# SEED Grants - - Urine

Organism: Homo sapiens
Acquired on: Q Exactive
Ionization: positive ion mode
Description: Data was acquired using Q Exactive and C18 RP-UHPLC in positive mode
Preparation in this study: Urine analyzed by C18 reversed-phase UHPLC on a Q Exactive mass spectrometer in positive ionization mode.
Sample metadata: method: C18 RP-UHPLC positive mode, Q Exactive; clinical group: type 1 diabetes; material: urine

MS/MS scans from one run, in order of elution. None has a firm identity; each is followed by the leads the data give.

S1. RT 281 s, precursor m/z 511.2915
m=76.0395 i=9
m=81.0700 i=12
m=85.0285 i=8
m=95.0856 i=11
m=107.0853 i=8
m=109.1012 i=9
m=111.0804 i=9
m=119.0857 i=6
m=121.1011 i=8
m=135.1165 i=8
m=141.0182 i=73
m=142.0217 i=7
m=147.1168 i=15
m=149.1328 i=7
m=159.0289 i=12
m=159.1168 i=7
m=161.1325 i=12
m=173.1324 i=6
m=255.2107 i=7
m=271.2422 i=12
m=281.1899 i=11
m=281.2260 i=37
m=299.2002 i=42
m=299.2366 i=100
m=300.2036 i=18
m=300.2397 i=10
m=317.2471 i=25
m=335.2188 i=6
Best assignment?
C27H43O9+; most likely C27H42O9 as [M+H]+. No structure assigned. Class: Steroids and steroid derivatives. (p = 0.89).
Fragment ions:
  81.0700 C6H9+
  85.0285 C4H5O2+
  95.0856 C7H11+
  107.0853 C8H11+
  109.1012 C8H13+
  111.0804 C7H11O+
  119.0857 C9H11+
  121.1011 C9H13+
  135.1165 C10H15+
  141.0182 C6H5O4+
  147.1168 C11H15+
  149.1328 C11H17+
  159.0289 C6H7O5+
  159.1168 C12H15+
  161.1325 C12H17+
  173.1324 C13H17+
  255.2107 C19H27+
  271.2422 C20H31+
  281.1899 C20H25O+
  281.2260 C21H29+
  299.2002 C20H27O2+
  299.2366 C21H31O+
  317.2471 C21H33O2+

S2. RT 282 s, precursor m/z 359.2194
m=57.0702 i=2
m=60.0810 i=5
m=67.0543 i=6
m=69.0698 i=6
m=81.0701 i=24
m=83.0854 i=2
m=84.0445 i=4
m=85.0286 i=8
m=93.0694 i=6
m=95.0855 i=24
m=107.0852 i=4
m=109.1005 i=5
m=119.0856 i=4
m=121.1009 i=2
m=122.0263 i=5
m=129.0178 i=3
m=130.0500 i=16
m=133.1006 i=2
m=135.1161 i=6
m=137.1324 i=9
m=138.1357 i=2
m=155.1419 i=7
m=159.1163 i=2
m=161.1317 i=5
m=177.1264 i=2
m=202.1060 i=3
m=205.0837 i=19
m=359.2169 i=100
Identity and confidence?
Small ions: 161.1317 C12H17+, 159.1163 C12H15+, 137.1324 C10H17+, 135.1161 C10H15+, 133.1006 C10H13+, 130.0500 C5H8NO3+, 121.1009 C9H13+, 119.0856 C9H11+, 109.1005 C8H13+, 107.0852 C8H11+, 95.0855 C7H11+, 93.0694 C7H9+, 85.0286 C4H5O2+, 84.0445 C4H6NO+, 83.0854 C6H11+, 81.0701 C6H9+, 69.0698 C5H9+, 67.0543 C5H7+, 60.0810 C3H10N+, 57.0702 C4H9+. Commonly read as 85.0286 (the acylcarnitine marker), 84.0445 (glutamate or glutamine fragment), though other structures fit.

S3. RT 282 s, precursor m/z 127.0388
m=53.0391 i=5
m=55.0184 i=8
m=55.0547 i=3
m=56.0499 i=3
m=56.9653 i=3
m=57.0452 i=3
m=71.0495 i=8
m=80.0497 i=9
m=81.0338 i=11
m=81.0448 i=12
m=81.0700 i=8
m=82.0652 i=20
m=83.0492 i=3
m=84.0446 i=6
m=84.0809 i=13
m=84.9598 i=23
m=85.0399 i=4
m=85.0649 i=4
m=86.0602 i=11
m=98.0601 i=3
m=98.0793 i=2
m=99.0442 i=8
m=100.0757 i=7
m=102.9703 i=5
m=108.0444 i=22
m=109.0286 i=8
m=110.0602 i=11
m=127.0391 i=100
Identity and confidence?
Mass differences fit H2O to 109.0286, CO to 99.0442, CH2O2 to 81.0338, C2H2O3 to 53.0391. Small ions: 109.0286 C6H5O2+, 99.0442 C5H7O2+, 85.0399 C3H5N2O+, 83.0492 C5H7O+, 81.0448 C4H5N2+, 81.0338 C5H5O+, 71.0495 C4H7O+, 57.0452 C2H5N2+, 55.0547 C4H7+, 55.0184 C3H3O+, 53.0391 C4H5+.

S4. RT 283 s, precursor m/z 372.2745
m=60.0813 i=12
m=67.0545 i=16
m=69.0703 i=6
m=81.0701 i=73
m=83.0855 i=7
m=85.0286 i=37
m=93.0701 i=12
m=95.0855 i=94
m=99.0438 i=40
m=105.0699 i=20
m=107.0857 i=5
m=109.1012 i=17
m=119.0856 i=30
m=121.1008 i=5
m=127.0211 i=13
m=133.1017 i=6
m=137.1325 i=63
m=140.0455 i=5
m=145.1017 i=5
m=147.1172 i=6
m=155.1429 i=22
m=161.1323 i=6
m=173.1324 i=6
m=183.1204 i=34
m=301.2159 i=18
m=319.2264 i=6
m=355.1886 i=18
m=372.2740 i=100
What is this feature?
Best ion formula, uncertain: C20H38NO5+. A better scan would help confirm this. (p = 0.76).
Fragment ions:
  60.0813 C3H10N+
  67.0545 C5H7+
  69.0703 C5H9+
  81.0701 C6H9+
  83.0855 C6H11+
  85.0286 C4H5O2+
  93.0701 C7H9+
  95.0855 C7H11+
  99.0438 C5H7O2+
  105.0699 C8H9+
  107.0857 C8H11+
  109.1012 C8H13+
  119.0856 C9H11+
  121.1008 C9H13+
  133.1017 C10H13+
  137.1325 C10H17+
  145.1017 C11H13+
  147.1172 C11H15+
  155.1429 C10H19O+
  161.1323 C12H17+
  173.1324 C13H17+
  301.2159 C20H29O2+
  319.2264 C20H31O3+
  372.2740 C20H38NO5+ precursor

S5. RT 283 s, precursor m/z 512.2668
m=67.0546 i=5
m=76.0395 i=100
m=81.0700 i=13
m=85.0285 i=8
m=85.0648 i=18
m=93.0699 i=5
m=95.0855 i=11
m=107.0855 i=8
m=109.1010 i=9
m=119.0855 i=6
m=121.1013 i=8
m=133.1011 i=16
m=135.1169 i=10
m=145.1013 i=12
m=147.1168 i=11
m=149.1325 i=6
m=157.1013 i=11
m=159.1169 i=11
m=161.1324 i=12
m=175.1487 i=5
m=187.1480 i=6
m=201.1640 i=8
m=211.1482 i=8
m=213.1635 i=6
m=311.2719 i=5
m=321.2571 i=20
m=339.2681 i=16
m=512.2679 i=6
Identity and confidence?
C26H42NO7S+; most likely C26H41NO7S as [M+H]+. No structure assigned. Class: Steroids and steroid derivatives. (p = 0.72).
Fragment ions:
  67.0546 C5H7+
  76.0395 C2H6NO2+
  81.0700 C6H9+
  85.0285 C4H5O2+
  85.0648 C5H9O+
  93.0699 C7H9+
  95.0855 C7H11+
  107.0855 C8H11+
  109.1010 C8H13+
  119.0855 C9H11+
  121.1013 C9H13+
  133.1011 C10H13+
  135.1169 C10H15+
  145.1013 C11H13+
  147.1168 C11H15+
  149.1325 C11H17+
  157.1013 C12H13+
  159.1169 C12H15+
  161.1324 C12H17+
  175.1487 C13H19+
  187.1480 C14H19+
  201.1640 C15H21+
  211.1482 C16H19+
  213.1635 C16H21+
  311.2719 C23H35+
  321.2571 C24H33+
  339.2681 C24H35O+
  512.2679 C26H42NO7S+ precursor
Chance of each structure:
  CC(CCC(=O)NCC(=O)O)C1CCC2C3CC=C4CC(OS(=O)(=O)O)CCC4(C)C3CCC12C as [M+H]+: 0.27
  CC(CCC(=O)NCC(=O)O)C1CCC2C3C(O)CC4CC(OS(=O)(=O)O)CCC4(C)C3CCC12C as [M+H-H2O]+: 0.05
  not listed: 0.68

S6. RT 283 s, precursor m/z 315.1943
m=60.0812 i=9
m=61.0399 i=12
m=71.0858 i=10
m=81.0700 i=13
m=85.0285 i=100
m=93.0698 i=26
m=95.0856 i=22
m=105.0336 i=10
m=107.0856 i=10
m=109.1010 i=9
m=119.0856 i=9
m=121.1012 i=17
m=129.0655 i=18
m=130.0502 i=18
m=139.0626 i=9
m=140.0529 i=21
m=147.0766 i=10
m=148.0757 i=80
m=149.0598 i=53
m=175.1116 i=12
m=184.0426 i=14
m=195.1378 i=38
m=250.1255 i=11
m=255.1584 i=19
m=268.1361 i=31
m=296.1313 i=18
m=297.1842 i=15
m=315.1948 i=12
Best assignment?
Best ion formula, uncertain: C20H27O3+. A better scan would help confirm this. (p = 0.86).
Fragment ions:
  71.0858 C5H11+
  81.0700 C6H9+
  85.0285 C4H5O2+
  93.0698 C7H9+
  95.0856 C7H11+
  105.0336 C7H5O+
  107.0856 C8H11+
  109.1010 C8H13+
  119.0856 C9H11+
  121.1012 C9H13+
  149.0598 C9H9O2+
  175.1116 C12H15O+
  195.1378 C12H19O2+
  297.1842 C20H25O2+
  315.1948 C20H27O3+ precursor
Chance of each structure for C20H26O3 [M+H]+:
  Estradiol acetate, CC(=O)Oc1ccc2c(c1)CCC1C2CCC2(C)C(O)CCC12: 0.27
  4-Oxoretinoic acid, CC(C=CC1=C(C)C(=O)CCC1(C)C)=CC=CC(C)=CC(=O)O: 0.11
  not listed: 0.62

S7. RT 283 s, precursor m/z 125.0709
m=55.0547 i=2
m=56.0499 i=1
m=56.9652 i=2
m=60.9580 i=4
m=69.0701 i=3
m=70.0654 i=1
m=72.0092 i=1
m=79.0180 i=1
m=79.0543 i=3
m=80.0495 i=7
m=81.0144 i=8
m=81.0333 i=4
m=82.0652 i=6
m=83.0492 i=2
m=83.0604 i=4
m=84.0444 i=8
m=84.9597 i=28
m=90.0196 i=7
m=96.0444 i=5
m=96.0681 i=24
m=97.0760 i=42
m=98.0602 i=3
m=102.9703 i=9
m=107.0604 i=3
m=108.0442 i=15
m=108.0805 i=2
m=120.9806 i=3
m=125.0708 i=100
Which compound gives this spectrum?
C6H9N2O+; most likely C6H8N2O as [M+H]+. No structure assigned. (p = 0.81).
Fragment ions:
  55.0547 C4H7+
  69.0701 C5H9+
  80.0495 C5H6N+
  81.0333 C5H5O+
  82.0652 C5H8N+
  83.0604 C4H7N2+
  84.0444 C4H6NO+
  96.0444 C5H6NO+
  97.0760 C5H9N2+
  98.0602 C5H8NO+
  107.0604 C6H7N2+
  108.0442 C6H6NO+
  125.0708 C6H9N2O+ precursor

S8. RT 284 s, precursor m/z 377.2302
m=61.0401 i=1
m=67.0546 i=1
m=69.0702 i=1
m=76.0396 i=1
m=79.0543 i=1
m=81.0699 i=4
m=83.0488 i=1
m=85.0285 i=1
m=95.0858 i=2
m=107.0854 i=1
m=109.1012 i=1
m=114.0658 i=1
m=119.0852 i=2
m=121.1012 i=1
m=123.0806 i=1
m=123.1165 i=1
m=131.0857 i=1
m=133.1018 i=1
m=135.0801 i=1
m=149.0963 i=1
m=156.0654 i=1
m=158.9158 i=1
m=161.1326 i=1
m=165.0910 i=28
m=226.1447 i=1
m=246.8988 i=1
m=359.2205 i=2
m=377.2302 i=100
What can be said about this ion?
Best ion formula, uncertain: C22H33O5+. (p = 0.72).
Fragment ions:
  69.0702 C5H9+
  81.0699 C6H9+
  85.0285 C4H5O2+
  95.0858 C7H11+
  109.1012 C8H13+
  119.0852 C9H11+
  123.1165 C9H15+
  133.1018 C10H13+
  135.0801 C9H11O+
  161.1326 C12H17+
  165.0910 C10H13O2+
  359.2205 C22H31O4+
  377.2302 C22H33O5+ precursor

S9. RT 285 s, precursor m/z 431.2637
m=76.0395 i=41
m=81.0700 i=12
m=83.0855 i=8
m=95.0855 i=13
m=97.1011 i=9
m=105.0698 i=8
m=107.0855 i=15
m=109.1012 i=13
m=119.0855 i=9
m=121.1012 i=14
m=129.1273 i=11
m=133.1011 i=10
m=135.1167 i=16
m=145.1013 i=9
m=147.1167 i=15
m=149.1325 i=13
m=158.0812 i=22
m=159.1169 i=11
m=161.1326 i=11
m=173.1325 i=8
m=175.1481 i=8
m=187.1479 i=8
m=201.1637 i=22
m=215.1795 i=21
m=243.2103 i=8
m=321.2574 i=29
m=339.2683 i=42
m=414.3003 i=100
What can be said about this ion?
Best ion formula, uncertain: C22H39O8+. This spectrum alone may not be enough to confirm it. Much of the strong signal is not assigned to this ion.

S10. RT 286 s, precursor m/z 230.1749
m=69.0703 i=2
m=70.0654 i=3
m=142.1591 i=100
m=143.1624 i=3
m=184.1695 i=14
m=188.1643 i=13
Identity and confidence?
[M+H]+ of C12H23NO3, probably 2-acetamidodecanoic acid, CCCCCCCCC(NC(C)=O)C(=O)O. Class: Carboxylic acids and derivatives. (p = 0.74).
Fragment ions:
  142.1591 C9H20N+
  184.1695 C11H22NO+
  188.1643 C10H22NO2+
Chance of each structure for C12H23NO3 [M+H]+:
  2-acetamidodecanoic acid, CCCCCCCCC(NC(C)=O)C(=O)O: 0.74
  not listed: 0.26

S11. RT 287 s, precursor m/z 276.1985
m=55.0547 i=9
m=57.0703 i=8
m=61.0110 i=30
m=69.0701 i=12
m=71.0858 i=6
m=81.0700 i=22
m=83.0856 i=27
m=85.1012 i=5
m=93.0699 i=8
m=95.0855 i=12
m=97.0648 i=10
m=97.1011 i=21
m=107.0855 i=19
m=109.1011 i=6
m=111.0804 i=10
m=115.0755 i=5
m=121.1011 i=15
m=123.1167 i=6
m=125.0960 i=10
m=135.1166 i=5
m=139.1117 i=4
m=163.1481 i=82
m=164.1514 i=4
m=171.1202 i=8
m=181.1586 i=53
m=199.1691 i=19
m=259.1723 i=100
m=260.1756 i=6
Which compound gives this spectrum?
Formula candidates: C14H30NO2S+ (score 0.85, explains 97%). Top candidate: [M+H]+ of C14H29NO2S. Under C14H30NO2S+: fragment formulas: 259.1723 C14H27O2S+, 199.1691 C12H23O2+, 181.1586 C12H21O+, 171.1202 C10H19S+, 163.1481 C12H19+, 139.1117 C9H15O+, 135.1166 C10H15+, 125.0960 C8H13O+, 123.1167 C9H15+, 121.1011 C9H13+, 115.0755 C6H11O2+, 111.0804 C7H11O+, 109.1011 C8H13+, 107.0855 C8H11+, 97.1011 C7H13+, 97.0648 C6H9O+, 95.0855 C7H11+, 93.0699 C7H9+, 85.1012 C6H13+, 83.0856 C6H11+, 81.0700 C6H9+, 71.0858 C5H11+, 69.0701 C5H9+, 61.0110 C2H5S+, 57.0703 C4H9+, 55.0547 C4H7+. Mass differences fit NH3 to 259.1723.

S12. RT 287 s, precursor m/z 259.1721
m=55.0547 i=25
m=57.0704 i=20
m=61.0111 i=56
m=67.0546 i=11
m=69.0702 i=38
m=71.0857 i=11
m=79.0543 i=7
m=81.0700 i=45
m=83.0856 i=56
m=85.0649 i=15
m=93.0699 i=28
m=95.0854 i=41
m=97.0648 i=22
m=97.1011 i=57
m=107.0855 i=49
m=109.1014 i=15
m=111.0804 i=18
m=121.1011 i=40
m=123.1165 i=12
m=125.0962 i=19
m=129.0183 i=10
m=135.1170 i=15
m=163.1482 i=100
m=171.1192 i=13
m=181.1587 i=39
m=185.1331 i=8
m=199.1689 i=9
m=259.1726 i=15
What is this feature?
Formula candidates: C14H27O2S+ (score 0.58, explains 97%). Under C14H27O2S+: main product ions: 199.1689 C12H23O2+, 181.1587 C12H21O+, 171.1192 C10H19S+, 163.1482 C12H19+, 135.1170 C10H15+, 125.0962 C8H13O+, 123.1165 C9H15+, 121.1011 C9H13+, 111.0804 C7H11O+, 109.1014 C8H13+, 107.0855 C8H11+, 97.1011 C7H13+, 97.0648 C6H9O+, 95.0854 C7H11+, 93.0699 C7H9+, 85.0649 C5H9O+, 83.0856 C6H11+, 81.0700 C6H9+, 79.0543 C6H7+, 71.0857 C5H11+, 69.0702 C5H9+, 67.0546 C5H7+, 61.0111 C2H5S+, 57.0704 C4H9+, 55.0547 C4H7+.

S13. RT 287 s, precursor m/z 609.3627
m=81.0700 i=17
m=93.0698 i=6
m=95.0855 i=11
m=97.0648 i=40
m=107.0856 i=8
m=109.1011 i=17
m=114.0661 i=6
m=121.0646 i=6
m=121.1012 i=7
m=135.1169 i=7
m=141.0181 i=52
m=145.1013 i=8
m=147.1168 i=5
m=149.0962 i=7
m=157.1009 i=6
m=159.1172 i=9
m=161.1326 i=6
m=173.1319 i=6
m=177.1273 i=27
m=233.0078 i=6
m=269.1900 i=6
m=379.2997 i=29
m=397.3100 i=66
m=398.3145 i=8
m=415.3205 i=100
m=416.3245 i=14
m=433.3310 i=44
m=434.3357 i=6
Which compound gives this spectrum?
C33H53O10+; most likely C33H52O10 as [M+H]+. No structure assigned. Class: Steroids and steroid derivatives. (p = 0.88).
Fragment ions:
  81.0700 C6H9+
  93.0698 C7H9+
  95.0855 C7H11+
  97.0648 C6H9O+
  107.0856 C8H11+
  109.1011 C8H13+
  121.0646 C8H9O+
  121.1012 C9H13+
  135.1169 C10H15+
  141.0181 C6H5O4+
  145.1013 C11H13+
  147.1168 C11H15+
  149.0962 C10H13O+
  157.1009 C12H13+
  159.1172 C12H15+
  161.1326 C12H17+
  173.1319 C13H17+
  177.1273 C12H17O+
  269.1900 C19H25O+
  379.2997 C27H39O+
  397.3100 C27H41O2+
  415.3205 C27H43O3+
  433.3310 C27H45O4+

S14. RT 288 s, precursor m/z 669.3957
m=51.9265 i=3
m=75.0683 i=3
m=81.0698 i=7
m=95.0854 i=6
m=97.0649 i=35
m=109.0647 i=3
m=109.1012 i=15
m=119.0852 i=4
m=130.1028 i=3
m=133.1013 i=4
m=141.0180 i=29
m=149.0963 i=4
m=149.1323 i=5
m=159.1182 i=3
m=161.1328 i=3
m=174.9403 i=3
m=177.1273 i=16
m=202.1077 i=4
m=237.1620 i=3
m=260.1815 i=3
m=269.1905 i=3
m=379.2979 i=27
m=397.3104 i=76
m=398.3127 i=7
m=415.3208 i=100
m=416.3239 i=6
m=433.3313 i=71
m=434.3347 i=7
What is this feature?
Formula candidates: C34H57N2O11+ (score 0.22, explains 100%). Small ions: 109.1012 C8H13+, 97.0649 C6H9O+, 95.0854 C7H11+, 81.0698 C6H9+.

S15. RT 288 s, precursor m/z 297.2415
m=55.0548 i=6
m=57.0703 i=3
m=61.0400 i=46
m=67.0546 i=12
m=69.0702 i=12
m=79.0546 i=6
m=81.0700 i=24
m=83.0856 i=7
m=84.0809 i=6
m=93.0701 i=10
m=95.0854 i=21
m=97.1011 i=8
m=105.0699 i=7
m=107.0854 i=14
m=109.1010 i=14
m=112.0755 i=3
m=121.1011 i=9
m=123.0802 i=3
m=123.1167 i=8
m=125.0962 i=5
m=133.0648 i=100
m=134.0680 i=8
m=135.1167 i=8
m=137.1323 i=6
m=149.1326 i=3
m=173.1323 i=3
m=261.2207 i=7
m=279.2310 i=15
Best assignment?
Best ion formula, uncertain: C18H33O3+. A better scan would help confirm this. (p = 0.88).
Fragment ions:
  55.0548 C4H7+
  67.0546 C5H7+
  69.0702 C5H9+
  79.0546 C6H7+
  81.0700 C6H9+
  83.0856 C6H11+
  93.0701 C7H9+
  95.0854 C7H11+
  97.1011 C7H13+
  105.0699 C8H9+
  107.0854 C8H11+
  109.1010 C8H13+
  121.1011 C9H13+
  123.1167 C9H15+
  125.0962 C8H13O+
  133.0648 C9H9O+
  135.1167 C10H15+
  137.1323 C10H17+
  261.2207 C18H29O+
  279.2310 C18H31O2+
